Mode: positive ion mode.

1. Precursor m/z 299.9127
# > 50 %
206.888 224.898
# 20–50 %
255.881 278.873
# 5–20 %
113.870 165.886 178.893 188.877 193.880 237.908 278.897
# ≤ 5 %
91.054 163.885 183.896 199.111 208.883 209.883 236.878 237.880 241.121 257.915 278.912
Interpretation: Likely inorganic or metal-containing ion. Elutes at 14.5 min.

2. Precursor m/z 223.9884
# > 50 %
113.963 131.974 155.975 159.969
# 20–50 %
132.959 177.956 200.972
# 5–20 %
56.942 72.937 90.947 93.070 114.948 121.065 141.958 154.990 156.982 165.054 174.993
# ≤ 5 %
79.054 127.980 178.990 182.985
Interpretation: Likely inorganic or metal-containing ion. Elutes at 14.5 min.

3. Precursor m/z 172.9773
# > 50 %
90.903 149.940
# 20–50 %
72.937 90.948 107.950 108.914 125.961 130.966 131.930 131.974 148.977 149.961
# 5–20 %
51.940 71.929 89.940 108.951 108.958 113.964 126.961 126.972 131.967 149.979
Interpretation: Likely inorganic or metal-containing ion. Elutes at 14.5 min.

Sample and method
Acquired on: Orbitrap Fusion Lumos
Sample metadata: method: positive mode, MS2, Orbitrap Fusion Lumos; material: algal extract mixed with marine dissolved organic matter
Study: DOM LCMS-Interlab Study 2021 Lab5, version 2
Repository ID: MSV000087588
